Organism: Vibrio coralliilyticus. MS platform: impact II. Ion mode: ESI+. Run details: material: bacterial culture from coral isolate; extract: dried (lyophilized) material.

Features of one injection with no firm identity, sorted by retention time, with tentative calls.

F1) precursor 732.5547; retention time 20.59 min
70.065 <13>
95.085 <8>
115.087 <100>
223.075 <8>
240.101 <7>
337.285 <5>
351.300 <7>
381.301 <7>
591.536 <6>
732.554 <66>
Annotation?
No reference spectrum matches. No confident formula. Low-mass fragments fit 115.087 C5H11N2O+, 95.085 C7H11+, 70.065 C4H8N+.

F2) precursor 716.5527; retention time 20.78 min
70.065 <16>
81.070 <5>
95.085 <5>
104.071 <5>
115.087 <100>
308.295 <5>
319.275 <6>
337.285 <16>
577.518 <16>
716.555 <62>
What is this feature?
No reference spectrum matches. No confident formula. Low-mass fragments fit 115.087 C5H11N2O+, 70.065 C4H8N+. Commonly read as 70.065 (proline immonium), though other structures fit.

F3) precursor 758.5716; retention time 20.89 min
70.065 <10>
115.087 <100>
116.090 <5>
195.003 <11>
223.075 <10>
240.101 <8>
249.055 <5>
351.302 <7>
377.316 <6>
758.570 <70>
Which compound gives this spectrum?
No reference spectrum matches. Tentative formulas, best first: C41H80N3O7S+ (score 0.09, explains 96%). Low-mass fragments fit 115.087 C5H11N2O+, 70.065 C4H8N+.

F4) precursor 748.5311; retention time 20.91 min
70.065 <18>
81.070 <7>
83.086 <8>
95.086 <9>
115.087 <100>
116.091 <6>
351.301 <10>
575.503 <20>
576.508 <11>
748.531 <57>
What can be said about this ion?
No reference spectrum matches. No confident formula. Low-mass fragments fit 115.087 C5H11N2O+, 95.086 C7H11+, 83.086 C6H11+, 81.070 C6H9+, 70.065 C4H8N+. Commonly read as 70.065 (proline immonium), though other structures fit.

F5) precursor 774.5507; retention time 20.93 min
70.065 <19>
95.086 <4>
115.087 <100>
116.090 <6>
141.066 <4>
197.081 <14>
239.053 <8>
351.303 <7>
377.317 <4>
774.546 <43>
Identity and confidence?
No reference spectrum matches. No confident formula. Low-mass fragments fit 115.087 C5H11N2O+, 70.065 C4H8N+. Commonly read as 70.065 (proline immonium), though other structures fit.

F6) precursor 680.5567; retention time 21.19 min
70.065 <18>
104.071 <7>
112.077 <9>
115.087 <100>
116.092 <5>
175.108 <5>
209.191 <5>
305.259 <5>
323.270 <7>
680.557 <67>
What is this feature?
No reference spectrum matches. No confident formula. Low-mass fragments fit 115.087 C5H11N2O+, 112.077 C6H10NO+, 104.071 C4H10NO2+, 70.065 C4H8N+. Commonly read as 70.065 (proline immonium), though other structures fit.

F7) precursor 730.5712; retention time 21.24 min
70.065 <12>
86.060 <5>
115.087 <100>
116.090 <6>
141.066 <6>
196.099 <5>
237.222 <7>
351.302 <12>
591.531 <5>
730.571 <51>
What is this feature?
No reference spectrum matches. No confident formula. Low-mass fragments fit 115.087 C5H11N2O+, 70.065 C4H8N+.

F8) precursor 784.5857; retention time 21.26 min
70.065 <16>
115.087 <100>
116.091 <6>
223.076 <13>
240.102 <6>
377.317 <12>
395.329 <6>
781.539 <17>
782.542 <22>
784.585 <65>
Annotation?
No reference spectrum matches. No confident formula. Low-mass fragments fit 115.087 C5H11N2O+, 70.065 C4H8N+. Commonly read as 70.065 (proline immonium), though other structures fit.

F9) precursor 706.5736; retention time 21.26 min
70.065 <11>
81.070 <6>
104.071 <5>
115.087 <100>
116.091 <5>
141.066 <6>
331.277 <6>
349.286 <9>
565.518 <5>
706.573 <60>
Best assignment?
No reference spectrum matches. No confident formula. Low-mass fragments fit 115.087 C5H11N2O+, 104.071 C4H10NO2+, 81.070 C6H9+, 70.065 C4H8N+.

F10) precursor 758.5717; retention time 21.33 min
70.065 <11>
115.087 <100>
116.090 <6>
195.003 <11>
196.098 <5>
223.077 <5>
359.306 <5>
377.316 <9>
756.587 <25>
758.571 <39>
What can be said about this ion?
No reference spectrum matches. No confident formula. Low-mass fragments fit 115.087 C5H11N2O+, 70.065 C4H8N+.

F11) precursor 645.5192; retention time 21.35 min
70.065 <23> <C4H8N+>
115.087 <100> <C5H11N2O+>
116.071 <16> <C5H10NO2+>
116.090 <8>
133.097 <7> <C5H13N2O2+>
333.290 <4>
351.301 <5> <C21H39N2O2+>
352.286 <7> <C21H38NO3+>
369.313 <4>
645.519 <80> <precursor>
Which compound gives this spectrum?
Tentatively CCC=CCC=CCC=CCC=CCCCCC(=O)OC(CCCCCCCC)CCCCCCC(=O)NC(CCCN)C(=O)O or a related isomer (C39H68N2O5, [M+H]+). (p = 0.56).
Chance of each structure for C39H68N2O5 [M+H]+: CCC=CCC=CCC=CCC=CCCCCC(=O)OC(CCCCCCCC)CCCCCCC(=O)NC(CCCN)C(=O)O 0.56; CCC=CCC=CCC=CCC=CCCCCCCC(=O)OC(CCCCCC)CCCCCCC(=O)NC(CCCN)C(=O)O 0.04; CCC=CCC=CCC=CCC=CCCC(=O)OC(CCCCCCCCC)CCCCCCCC(=O)NC(CCCN)C(=O)O 0.04; none of these 0.36

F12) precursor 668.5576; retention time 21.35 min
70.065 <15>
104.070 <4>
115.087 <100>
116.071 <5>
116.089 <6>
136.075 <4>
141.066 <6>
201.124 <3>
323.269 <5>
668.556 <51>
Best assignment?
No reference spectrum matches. No confident formula. Low-mass fragments fit 115.087 C5H11N2O+, 70.065 C4H8N+. Commonly read as 70.065 (proline immonium), though other structures fit.

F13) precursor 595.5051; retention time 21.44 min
70.065 <30> <C4H8N+>
81.070 <4>
95.086 <4>
97.076 <3>
109.102 <4> <C8H13+>
115.087 <100> <C5H11N2O+>
116.071 <21> <C5H10NO2+>
133.098 <7> <C5H13N2O2+>
324.254 <5> <C19H34NO3+>
595.504 <54> <precursor>
What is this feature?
Likely formula C35H66N2O5 ([M+H]+, ion C35H67N2O5+). (p = 0.98).
Chance of each structure for C35H66N2O5 [M+H]+: CCCCCCC=CCCCCCCCC(=O)OC(CCCCCC)CCCCCCC(=O)NC(CCCN)C(=O)O 0.30; CCCCC=CCCCCCCCC(=O)OC(CCCCCCCC)CCCCCCC(=O)NC(CCCN)C(=O)O 0.07; none of these 0.63

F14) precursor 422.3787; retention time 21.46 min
120.081 <4> <C8H10N+>
134.096 <20> <C9H12N+>
148.112 <16> <C10H14N+>
162.128 <6> <C11H16N+>
176.144 <2> <C12H18N+>
235.123 <6>
336.269 <25> <C24H34N+ (C6H14 lost)>
337.273 <7>
350.285 <2> <C25H36N+ (C5H12 lost)>
422.377 <100> <precursor>
Best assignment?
Likely formula C30H47N ([M+H]+, ion C30H48N+). Likely class: Benzene and substituted derivatives. (p = 0.72)

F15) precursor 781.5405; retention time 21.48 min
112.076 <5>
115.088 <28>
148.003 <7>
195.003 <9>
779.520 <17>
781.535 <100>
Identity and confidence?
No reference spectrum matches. No confident formula. Low-mass fragments fit 115.088 C5H11N2O+, 112.076 C6H10NO+.

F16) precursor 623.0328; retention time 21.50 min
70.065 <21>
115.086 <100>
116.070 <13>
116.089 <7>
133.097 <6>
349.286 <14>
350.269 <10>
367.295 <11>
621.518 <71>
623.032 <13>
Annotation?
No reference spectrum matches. No confident formula. Low-mass fragments fit 116.070 C5H10NO2+, 115.086 C5H11N2O+, 70.065 C4H8N+. Commonly read as 70.065 (proline immonium), though other structures fit.

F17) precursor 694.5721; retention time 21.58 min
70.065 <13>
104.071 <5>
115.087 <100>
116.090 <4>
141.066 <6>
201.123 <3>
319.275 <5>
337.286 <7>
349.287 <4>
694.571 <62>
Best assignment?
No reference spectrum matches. Tentative formulas, best first: C40H76N3O6+ (score 0.33, explains 92%). Low-mass fragments fit 115.087 C5H11N2O+, 70.065 C4H8N+.

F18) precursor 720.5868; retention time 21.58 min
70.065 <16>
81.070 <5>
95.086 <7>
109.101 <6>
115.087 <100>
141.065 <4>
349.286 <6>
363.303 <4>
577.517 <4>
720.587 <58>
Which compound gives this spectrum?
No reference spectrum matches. No confident formula. Low-mass fragments fit 115.087 C5H11N2O+, 109.101 C8H13+, 95.086 C7H11+, 70.065 C4H8N+. Commonly read as 70.065 (proline immonium), though other structures fit.

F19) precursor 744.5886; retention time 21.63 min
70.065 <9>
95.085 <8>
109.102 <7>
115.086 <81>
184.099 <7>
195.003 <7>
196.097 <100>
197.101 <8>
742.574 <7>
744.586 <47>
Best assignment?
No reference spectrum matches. Tentative formulas, best first: C44H78N3O6+ (score 0.10, explains 94%). Low-mass fragments fit 115.086 C5H11N2O+, 109.102 C8H13+, 95.085 C7H11+, 70.065 C4H8N+.

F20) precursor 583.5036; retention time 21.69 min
70.065 <31> <C4H8N+>
95.086 <3>
115.087 <100> <C5H11N2O+>
116.071 <25> <C5H10NO2+>
116.089 <5>
133.097 <6> <C5H13N2O2+>
141.066 <3>
323.270 <3>
324.255 <4> <C19H34NO3+>
583.503 <54> <precursor>
Which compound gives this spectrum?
Tentatively CCCCCCCCCCCCCCC(=O)OC(CCCCCC)CCCCCCC(=O)NC(CCCN)C(=O)O or a related isomer (C34H66N2O5, [M+H]+). (p = 0.53).
Chance of each structure for C34H66N2O5 [M+H]+: CCCCCCCCCCCCCCC(=O)OC(CCCCCC)CCCCCCC(=O)NC(CCCN)C(=O)O 0.15; CCCCCCCCCCCC(CC(=O)NC(CCCN)C(=O)O)OC(=O)CCCCCCCCCCCC(C)C (in silico) 0.05; none of these 0.80

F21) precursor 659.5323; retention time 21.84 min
70.065 <28> <C4H8N+>
95.086 <9> <C7H11+>
109.101 <8> <C8H13+>
115.087 <100> <C5H11N2O+>
116.070 <20> <C5H10NO2+>
121.102 <7> <C9H13+>
133.098 <9> <C5H13N2O2+>
521.458 <33> <C33H61O4+ (C7H10N2O lost)>
522.460 <10>
659.535 <77> <precursor>
What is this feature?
Tentatively CCC=CCC=CCC=CCC=CCCCCCCCCCCC(=O)OC(CCCC)CCCCCC(=O)NC(CCCN)C(=O)O or a related isomer (C40H70N2O5, [M+H]+). (p = 0.51).
Chance of each structure for C40H70N2O5 [M+H]+: CCC=CCC=CCC=CCC=CCCCCCCCCCCC(=O)OC(CCCC)CCCCCC(=O)NC(CCCN)C(=O)O 0.11; CCC=CCC=CCC=CCC=CCCC(=O)OC(CCCCCCCCCC)CCCCCCCC(=O)NC(CCCN)C(=O)O 0.08; CCC=CCC=CC(C=CCCCCCC(=O)NC(CCCN)C(=O)O)OC(=O)CCCCCCCC=CCCCCCCCCC 0.07; CCC=CCC=CCC=CCCCCCC(=O)OC(C=CCCCCCCCCC)CCCCCCC(=O)NC(CCCN)C(=O)O 0.03; CCCCC=CCC=CCCCCCCCC(=O)OC(C=CCC=CCCCCC)CCCCCCC(=O)NC(CCCN)C(=O)O 0.03; none of these 0.68

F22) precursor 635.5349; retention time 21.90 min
70.065 <25> <C4H8N+>
81.070 <4> <C6H9+>
95.086 <4> <C7H11+>
109.101 <4> <C8H13+>
115.086 <100> <C5H11N2O+>
116.071 <23> <C5H10NO2+>
116.089 <6>
133.098 <10> <C5H13N2O2+>
495.440 <4> <C31H59O4+ (C7H12N2O lost)>
635.534 <79> <precursor>
Which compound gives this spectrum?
Ion formula probably C38H71N2O5+. (p = 0.69).
Chance of each structure for C38H70N2O5 [M+H]+: CCCCCC=CCC=CCCCCCCCCCCCC(=O)OC(CCCC)CCCCCC(=O)NC(CCCN)C(=O)O 0.06; CCCCCCC=CCC=CCCCCCCCC(=O)OC(CCCCCC)CCCCCCC(=O)NC(CCCN)C(=O)O 0.04; CCCCCC=CCC=CCCCCCCCCCC(=O)OC(CCCCCC)CCCCCC(=O)NC(CCCN)C(=O)O 0.04; CCCCCCC=CCC=CCCCCCCCCCC(=O)OC(CCCCC)CCCCCC(=O)NC(CCCN)C(=O)O 0.04; none of these 0.82

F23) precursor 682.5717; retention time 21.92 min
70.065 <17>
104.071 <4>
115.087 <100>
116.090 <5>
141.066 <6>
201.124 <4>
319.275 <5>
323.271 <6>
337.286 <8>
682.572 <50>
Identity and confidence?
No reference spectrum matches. Tentative formulas, best first: C39H76N3O6+ (score 0.41, explains 95%). Low-mass fragments fit 115.087 C5H11N2O+, 70.065 C4H8N+. Commonly read as 70.065 (proline immonium), though other structures fit.

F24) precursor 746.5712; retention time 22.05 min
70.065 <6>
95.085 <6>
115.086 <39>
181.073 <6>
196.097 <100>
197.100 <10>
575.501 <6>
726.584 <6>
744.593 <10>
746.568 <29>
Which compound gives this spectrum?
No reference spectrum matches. No confident formula. Low-mass fragments fit 115.086 C5H11N2O+, 95.085 C7H11+, 70.065 C4H8N+.

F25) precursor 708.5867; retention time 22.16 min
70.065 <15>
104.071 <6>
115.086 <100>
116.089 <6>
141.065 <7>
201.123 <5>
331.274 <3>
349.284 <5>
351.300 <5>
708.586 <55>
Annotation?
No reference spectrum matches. Tentative formulas, best first: C41H78N3O6+ (score 0.31, explains 95%). Low-mass fragments fit 141.065 C6H9N2O2+, 115.086 C5H11N2O+, 104.071 C4H10NO2+, 70.065 C4H8N+. Commonly read as 70.065 (proline immonium), though other structures fit.

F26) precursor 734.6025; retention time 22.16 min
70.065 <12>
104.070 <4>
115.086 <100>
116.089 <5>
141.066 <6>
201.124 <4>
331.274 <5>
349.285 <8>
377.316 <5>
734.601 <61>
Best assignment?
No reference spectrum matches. No confident formula. Low-mass fragments fit 141.066 C6H9N2O2+, 115.086 C5H11N2O+, 70.065 C4H8N+.

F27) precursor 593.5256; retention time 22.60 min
70.065 <21> <C4H8N+>
115.087 <100> <C5H11N2O+>
116.070 <7> <C5H10NO2+>
116.090 <5>
121.101 <3>
319.275 <4>
337.285 <13> <C20H37N2O2+>
351.300 <5> <C21H39N2O2+>
355.296 <4> <C20H39N2O3+>
593.523 <21> <precursor>
What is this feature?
Ion formula probably C36H69N2O4+. Another ion of the same compound would help confirm this. (p = 0.80)

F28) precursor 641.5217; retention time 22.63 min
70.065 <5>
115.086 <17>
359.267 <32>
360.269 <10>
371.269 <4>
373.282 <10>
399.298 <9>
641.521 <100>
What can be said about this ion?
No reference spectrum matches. No confident formula. Low-mass fragments fit 115.086 C5H11N2O+, 70.065 C4H8N+. Commonly read as 70.065 (proline immonium), though other structures fit.

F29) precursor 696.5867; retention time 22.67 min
70.065 <14> <C4H8N+>
104.071 <5> <C4H10NO2+>
115.087 <100> <C5H11N2O+>
116.090 <6>
141.066 <6> <C6H9N2O2+>
201.124 <5> <C9H17N2O3+>
223.206 <4> <C15H27O+>
319.275 <6> <C20H35N2O+>
337.285 <13> <C20H37N2O2+>
696.588 <52> <precursor>
Identity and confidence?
Ion formula probably C40H78N3O6+. (p = 0.64)

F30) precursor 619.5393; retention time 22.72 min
70.065 <21> <C4H8N+>
109.102 <3>
115.087 <100> <C5H11N2O+>
116.071 <12> <C5H10NO2+>
133.098 <4>
141.066 <4>
337.285 <3>
351.301 <3>
352.285 <3>
619.541 <17> <precursor>
Annotation?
Ion formula probably C38H71N2O4+. Another ion of the same compound would help confirm this. (p = 0.81)
